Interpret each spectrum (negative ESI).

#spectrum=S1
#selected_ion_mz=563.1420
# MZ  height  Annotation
59.0126  40
71.0127  25
85.0284  67
89.0233  16
147.0293  11  C5H7O5-
191.0193  28  C6H7O7-
293.0463  100  C17H9O5-
297.0771  11  C17H13O5-
311.0569  14  C17H11O6-
353.0672  21  C19H13O7-
383.0779  16  C20H15O8-
413.0885  34  C21H17O9-
443.0997  12  C22H19O10-
563.1418  83  C26H27O14- (precursor)
Annotation: Tentatively O=c1cc(-c2ccc(O)cc2)oc2c(C3OC(CO)C(O)C(O)C3OC3OCC(O)C(O)C3O)c(O)cc(O)c12 or a related isomer (C26H28O14, [M-H]-). Likely class: Flavonoids. (p = 0.52). CE 27.5.
Possible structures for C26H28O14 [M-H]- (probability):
O=c1cc(-c2ccc(O)cc2)oc2c(C3OC(CO)C(O)C(O)C3OC3OCC(O)C(O)C3O)c(O)cc(O)c12: 0.09
Isovitexin 2''-O-arabinoside, O=c1cc(-c2ccc(O)cc2)oc2cc(O)c(C3OC(CO)C(O)C(O)C3OC3OCC(O)C(O)C3O)c(O)c12: 0.06
none of these: 0.85

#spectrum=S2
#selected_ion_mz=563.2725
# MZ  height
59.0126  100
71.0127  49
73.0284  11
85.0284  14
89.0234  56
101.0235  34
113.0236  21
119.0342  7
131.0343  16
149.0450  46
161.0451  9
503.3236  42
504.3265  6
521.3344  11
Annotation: Ranked ion formulas (unconfirmed): C27H39N4O9- (79% of fragment height). CE 27.5.

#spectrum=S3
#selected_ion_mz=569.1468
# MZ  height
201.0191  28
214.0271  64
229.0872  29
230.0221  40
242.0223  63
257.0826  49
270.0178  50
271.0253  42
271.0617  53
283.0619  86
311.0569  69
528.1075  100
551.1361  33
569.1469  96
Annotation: Neutral losses: H2O to 551.1361. Ranked ion formulas (unconfirmed): C32H25O10- (93% of fragment height); C20H29N2O17- (93% of fragment height). If right, neutral C32H26O10, [M-H]-. If C32H25O10-: fragments: 551.1361 C32H23O9-, 311.0569 C17H11O6-, 283.0619 C16H11O5-, 271.0617 C15H11O5-, 257.0826 C15H13O4-, 229.0872 C14H13O3-. CE 27.5.

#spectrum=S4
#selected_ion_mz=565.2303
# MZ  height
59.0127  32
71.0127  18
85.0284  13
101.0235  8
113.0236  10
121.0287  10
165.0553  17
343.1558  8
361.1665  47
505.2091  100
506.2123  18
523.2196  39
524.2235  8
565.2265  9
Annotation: Neutral losses: C2H2O to 523.2196, C2H4O2 to 505.2091. CE 27.5.

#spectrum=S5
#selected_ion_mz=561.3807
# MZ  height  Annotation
165.1281  11  C11H17O-
166.1308  1
183.1387  100  C11H19O2-
184.1422  5
209.1182  6  C12H17O3-
227.1288  8  C12H19O4-
277.2179  72  C18H29O2-
278.2215  8
283.1563  4
301.1663  10  C15H25O6-
561.3810  18  C33H53O7- (precursor)
Annotation: Ion formula probably C33H53O7-. CE 27.5.

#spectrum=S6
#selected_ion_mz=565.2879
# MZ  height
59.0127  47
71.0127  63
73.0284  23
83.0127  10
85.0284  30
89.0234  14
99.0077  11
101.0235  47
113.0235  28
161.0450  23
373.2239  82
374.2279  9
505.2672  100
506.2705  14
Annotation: Neutral losses: C2H4O2 to 505.2672. Ranked ion formulas (unconfirmed): C27H41N4O9- (90% of fragment height). CE 27.5.

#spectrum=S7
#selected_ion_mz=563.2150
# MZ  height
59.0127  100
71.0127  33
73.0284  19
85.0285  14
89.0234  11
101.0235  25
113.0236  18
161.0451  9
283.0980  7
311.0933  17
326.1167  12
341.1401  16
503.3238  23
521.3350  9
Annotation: Ranked ion formulas (unconfirmed): C29H31N4O8- (83% of fragment height). CE 27.5.

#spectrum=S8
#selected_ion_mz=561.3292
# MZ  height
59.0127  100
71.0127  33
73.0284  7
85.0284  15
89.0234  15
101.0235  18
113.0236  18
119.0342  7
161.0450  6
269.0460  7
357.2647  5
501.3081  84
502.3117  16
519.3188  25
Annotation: Neutral losses: C2H2O to 519.3188, C2H4O2 to 501.3081. Ranked ion formulas (unconfirmed): C29H45N4O7- (92% of fragment height). CE 27.5.

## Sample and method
Species named by the depositors: Lespedeza thunbergii subsp. Formosa
Acquired on: Q Exactive
Study: Reference metabolome of Lespedeza thunbergii subsp. Formosa, several tissues, redundant spectra removed
